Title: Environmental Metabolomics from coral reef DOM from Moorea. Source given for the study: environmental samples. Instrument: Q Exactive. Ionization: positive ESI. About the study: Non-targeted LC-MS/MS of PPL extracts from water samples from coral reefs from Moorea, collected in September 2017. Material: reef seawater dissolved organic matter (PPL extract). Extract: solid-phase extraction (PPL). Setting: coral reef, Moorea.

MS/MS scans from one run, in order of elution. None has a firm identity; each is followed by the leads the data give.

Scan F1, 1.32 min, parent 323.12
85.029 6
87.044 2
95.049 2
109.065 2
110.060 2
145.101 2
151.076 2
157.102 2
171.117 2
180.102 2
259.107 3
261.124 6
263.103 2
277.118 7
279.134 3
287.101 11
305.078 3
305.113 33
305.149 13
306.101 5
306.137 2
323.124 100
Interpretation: Fragments with one fitting formula: 171.117 C13H15+, 157.102 C12H13+, 151.076 C9H11O2+, 145.101 C11H13+, 110.060 C6H8NO+, 109.065 C7H9O+, 95.049 C6H7O+, 87.044 C4H7O2+, 85.029 C4H5O2+. No confident formula. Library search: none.

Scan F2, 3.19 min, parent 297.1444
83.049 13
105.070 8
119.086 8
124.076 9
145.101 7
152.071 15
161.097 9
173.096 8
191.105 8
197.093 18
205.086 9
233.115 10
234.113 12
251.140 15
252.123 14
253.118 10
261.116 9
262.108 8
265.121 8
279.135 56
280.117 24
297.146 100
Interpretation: Fragments with one fitting formula: 152.071 C8H10NO2+, 145.101 C11H13+, 124.076 C7H10NO+, 119.086 C9H11+, 105.070 C8H9+, 83.049 C5H7O+. No confident formula. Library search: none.

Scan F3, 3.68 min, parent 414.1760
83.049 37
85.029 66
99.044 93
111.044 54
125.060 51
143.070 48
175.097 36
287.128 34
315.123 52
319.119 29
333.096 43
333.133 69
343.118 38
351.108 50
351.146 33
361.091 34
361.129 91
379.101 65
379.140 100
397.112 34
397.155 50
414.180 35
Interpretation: Fragments with one fitting formula: 143.070 C7H11O3+, 125.060 C7H9O2+, 111.044 C6H7O2+, 99.044 C5H7O2+, 85.029 C4H5O2+, 83.049 C5H7O+. No confident formula. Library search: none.

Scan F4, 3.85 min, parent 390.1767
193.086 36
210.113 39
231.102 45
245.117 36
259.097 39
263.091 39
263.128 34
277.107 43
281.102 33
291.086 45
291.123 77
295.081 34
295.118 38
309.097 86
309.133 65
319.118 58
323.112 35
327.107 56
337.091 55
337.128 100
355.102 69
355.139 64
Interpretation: No confident formula. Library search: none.

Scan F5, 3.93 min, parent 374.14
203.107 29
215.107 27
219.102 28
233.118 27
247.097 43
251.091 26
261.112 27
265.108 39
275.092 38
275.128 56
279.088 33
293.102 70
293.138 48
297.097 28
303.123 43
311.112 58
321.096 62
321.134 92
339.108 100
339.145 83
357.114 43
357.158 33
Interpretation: Probably not a sample metabolite as such: calcium adduct ion, CaC16H29NO4Cl+.

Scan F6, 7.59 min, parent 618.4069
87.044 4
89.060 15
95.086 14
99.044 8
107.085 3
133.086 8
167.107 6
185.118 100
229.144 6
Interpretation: Fragments with one fitting formula: 167.107 C10H15O2+, 133.086 C6H13O3+, 99.044 C5H7O2+, 95.086 C7H11+, 89.060 C4H9O2+. No confident formula. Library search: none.

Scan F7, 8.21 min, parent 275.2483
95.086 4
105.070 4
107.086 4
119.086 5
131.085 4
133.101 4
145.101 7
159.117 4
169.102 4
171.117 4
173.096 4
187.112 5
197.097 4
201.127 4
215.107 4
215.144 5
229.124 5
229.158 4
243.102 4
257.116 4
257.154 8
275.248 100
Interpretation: Fragments with one fitting formula: 159.117 C12H15+, 145.101 C11H13+, 133.101 C10H13+, 131.085 C10H11+, 119.086 C9H11+, 107.086 C8H11+, 105.070 C8H9+, 95.086 C7H11+. No confident formula. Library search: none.

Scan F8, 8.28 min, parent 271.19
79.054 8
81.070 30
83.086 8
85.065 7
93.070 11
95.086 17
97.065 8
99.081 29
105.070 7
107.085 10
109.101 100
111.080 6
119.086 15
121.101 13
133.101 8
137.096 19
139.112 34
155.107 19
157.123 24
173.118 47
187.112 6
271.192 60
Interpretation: Fragments with one fitting formula: 173.118 C9H17O3+, 157.123 C9H17O2+, 155.107 C9H15O2+, 139.112 C9H15O+, 137.096 C9H13O+, 121.101 C9H13+, 111.080 C7H11O+, 109.101 C8H13+, 107.085 C8H11+, 99.081 C6H11O+, 97.065 C6H9O+, 95.086 C7H11+, 93.070 C7H9+, 85.065 C5H9O+, 83.086 C6H11+, 81.070 C6H9+, 79.054 C6H7+. No confident formula. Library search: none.

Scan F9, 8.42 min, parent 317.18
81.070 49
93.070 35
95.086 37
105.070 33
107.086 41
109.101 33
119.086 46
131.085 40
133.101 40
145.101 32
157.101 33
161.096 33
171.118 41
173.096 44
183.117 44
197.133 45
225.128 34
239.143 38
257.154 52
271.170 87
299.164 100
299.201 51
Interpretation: Probably not a sample metabolite as such: calcium adduct ion, CaC18H29O2+.

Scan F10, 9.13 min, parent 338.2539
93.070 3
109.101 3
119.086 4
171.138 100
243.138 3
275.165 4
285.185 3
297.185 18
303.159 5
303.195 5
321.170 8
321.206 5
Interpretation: No confident formula. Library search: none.

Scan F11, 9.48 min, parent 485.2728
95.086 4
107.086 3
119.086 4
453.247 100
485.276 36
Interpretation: No confident formula. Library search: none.

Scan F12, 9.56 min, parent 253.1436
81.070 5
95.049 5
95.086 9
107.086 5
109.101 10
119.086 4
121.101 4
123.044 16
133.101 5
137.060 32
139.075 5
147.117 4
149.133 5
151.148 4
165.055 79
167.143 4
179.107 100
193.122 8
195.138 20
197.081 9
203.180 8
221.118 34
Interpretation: Fragments with one fitting formula: 149.133 C11H17+, 137.060 C8H9O2+, 123.044 C7H7O2+, 109.101 C8H13+, 107.086 C8H11+, 95.086 C7H11+. No confident formula. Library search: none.

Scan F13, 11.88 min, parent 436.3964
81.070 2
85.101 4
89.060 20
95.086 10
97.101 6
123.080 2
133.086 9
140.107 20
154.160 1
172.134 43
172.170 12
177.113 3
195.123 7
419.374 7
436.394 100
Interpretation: Fragments with one fitting formula: 172.170 C10H22NO+, 172.134 C9H18NO2+, 140.107 C8H14NO+, 133.086 C6H13O3+, 97.101 C7H13+, 95.086 C7H11+, 89.060 C4H9O2+, 85.101 C6H13+. Often a marker: 133.086 (polyethylene glycol unit), 89.060 (polyethylene glycol unit); isomers are possible. No confident formula. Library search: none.
